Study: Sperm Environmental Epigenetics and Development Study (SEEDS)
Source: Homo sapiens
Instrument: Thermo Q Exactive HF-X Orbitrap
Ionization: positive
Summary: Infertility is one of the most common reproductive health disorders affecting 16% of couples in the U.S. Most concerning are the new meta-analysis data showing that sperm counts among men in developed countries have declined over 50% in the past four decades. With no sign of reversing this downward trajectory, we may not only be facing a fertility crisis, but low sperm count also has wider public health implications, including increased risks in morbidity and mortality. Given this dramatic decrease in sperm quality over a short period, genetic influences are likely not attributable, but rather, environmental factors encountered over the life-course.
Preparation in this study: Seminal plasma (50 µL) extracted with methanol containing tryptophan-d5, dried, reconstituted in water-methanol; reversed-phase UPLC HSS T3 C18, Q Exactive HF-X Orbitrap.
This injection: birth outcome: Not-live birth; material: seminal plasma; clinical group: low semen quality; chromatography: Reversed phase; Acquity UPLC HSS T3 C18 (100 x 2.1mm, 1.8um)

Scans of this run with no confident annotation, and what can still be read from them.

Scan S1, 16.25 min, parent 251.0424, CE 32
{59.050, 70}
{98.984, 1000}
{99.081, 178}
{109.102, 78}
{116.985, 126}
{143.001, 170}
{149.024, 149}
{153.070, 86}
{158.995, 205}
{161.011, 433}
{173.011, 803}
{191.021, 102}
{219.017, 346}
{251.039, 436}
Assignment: Reads as metal adduct ion. Confidence 0.53. The spectrum may be mixed.

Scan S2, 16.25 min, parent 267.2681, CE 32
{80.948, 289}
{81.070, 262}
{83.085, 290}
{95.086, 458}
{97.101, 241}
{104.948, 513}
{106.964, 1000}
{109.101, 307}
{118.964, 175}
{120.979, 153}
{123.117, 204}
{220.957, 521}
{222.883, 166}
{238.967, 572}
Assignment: Best ion formula, uncertain: C18H35O+. Some main peaks are unassigned, so the spectrum may be mixed. The spectrum may be mixed.

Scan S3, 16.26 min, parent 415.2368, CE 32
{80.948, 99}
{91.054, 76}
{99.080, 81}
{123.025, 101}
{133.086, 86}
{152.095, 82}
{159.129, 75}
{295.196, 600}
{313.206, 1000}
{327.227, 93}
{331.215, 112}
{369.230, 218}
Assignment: Mass differences fit CH2O2 to 369.230. Low-mass fragments fit 133.086 C6H13O3+, 91.054 C7H7+.

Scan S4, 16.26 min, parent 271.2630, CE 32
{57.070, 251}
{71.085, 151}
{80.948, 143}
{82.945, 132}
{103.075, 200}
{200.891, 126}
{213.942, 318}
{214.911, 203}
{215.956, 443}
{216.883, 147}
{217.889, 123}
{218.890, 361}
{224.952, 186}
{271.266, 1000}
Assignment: Low-mass fragments fit 103.075 C5H11O2+, 71.085 C5H11+. The spectrum may be mixed.

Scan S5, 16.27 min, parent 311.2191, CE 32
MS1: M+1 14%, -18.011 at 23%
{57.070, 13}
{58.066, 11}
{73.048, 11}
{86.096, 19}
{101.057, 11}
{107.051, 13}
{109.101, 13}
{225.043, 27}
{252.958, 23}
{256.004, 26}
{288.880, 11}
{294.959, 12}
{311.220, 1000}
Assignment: Reads as siloxane background ion. A better scan would help confirm this. Confidence 0.93.

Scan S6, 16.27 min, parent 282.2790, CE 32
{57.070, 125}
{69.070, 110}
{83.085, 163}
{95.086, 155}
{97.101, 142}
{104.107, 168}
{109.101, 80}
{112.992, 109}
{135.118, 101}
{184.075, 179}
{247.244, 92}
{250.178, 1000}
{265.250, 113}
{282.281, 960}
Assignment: Composition C18H36NO+; not identified further. A better scan would help confirm this. The spectrum may be mixed.

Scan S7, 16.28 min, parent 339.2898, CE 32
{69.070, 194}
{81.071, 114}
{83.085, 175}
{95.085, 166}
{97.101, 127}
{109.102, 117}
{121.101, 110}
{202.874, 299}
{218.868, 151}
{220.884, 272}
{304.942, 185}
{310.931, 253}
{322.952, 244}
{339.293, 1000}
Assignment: Low-mass fragments fit 121.101 C9H13+, 109.102 C8H13+, 97.101 C7H13+, 95.085 C7H11+, 83.085 C6H11+, 69.070 C5H9+. The spectrum may be mixed.

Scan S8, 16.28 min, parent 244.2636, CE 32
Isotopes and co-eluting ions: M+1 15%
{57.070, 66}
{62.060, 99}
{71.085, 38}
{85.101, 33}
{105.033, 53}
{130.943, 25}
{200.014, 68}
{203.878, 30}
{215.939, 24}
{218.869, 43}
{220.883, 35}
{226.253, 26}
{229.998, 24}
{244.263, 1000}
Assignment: Ion C15H34NO+, likely [M+H]+ of C15H33NO; structure open.

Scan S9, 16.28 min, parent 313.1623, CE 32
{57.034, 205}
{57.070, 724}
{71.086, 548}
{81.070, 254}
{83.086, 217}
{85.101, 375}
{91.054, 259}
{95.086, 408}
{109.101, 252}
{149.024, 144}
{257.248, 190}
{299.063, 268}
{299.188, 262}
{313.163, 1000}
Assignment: Best ion formula, uncertain: C14H26NaO6+. This spectrum alone may not be enough to confirm it. Confidence 0.74. The spectrum may be mixed.
Peak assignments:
- 313.163 = precursor
- 109.101 = C8H13+
- 95.086 = C7H11+
- 91.054 = C7H7+
- 85.101 = C6H13+
- 83.086 = C6H11+
- 81.070 = C6H9+
- 71.086 = C5H11+
- 57.070 = C4H9+
- 57.034 = C3H5O+

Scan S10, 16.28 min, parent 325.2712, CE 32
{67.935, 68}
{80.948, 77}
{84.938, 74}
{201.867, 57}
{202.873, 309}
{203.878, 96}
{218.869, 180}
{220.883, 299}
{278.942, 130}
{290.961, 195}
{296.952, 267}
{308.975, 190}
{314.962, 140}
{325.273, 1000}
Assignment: No confident match or formula. The spectrum may be mixed.

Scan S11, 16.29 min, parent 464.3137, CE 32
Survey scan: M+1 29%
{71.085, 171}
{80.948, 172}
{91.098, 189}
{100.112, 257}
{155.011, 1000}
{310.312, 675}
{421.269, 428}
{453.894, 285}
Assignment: Composition C23H47NO6P+; not identified further.

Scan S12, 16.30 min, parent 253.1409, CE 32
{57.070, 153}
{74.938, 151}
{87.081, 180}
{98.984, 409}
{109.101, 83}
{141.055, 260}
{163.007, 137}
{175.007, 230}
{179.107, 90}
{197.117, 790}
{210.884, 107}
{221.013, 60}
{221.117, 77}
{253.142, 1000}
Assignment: Best ion formula, uncertain: C12H22NaO4+. Confidence 0.64. The spectrum may be mixed.
Candidates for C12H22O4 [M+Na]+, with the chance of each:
- Dodecanedioic acid, O=C(O)CCCCCCCCCCC(=O)O: 0.40
- something else: 0.60
Peak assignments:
- 253.142 = precursor
- 197.117 = C11H17O3+
- 179.107 = C11H15O2+
- 141.055 = C7H9O3+
- 109.101 = C8H13+
- 87.081 = C5H11O+
- 57.070 = C4H9+

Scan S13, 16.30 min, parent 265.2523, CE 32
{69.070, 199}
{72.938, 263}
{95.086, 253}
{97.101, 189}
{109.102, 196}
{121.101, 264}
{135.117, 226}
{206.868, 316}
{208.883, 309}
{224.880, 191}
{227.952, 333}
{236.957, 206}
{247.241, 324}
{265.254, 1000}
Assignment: Composition C18H33O+; not identified further. The spectrum may be mixed.

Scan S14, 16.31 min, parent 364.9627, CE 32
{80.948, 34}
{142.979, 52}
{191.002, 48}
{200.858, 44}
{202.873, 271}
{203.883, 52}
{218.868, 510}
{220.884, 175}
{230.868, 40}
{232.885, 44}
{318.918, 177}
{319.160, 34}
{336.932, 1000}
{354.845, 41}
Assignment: Reads as inorganic or metal-containing ion. Confidence 0.80.

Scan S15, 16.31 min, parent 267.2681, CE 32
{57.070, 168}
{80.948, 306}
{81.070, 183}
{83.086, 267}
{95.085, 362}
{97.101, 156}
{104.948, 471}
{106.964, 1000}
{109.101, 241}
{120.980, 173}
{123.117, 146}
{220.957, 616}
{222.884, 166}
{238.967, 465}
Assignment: Best ion formula, uncertain: C18H35O+. Some main peaks are unassigned, so the spectrum may be mixed. The spectrum may be mixed.
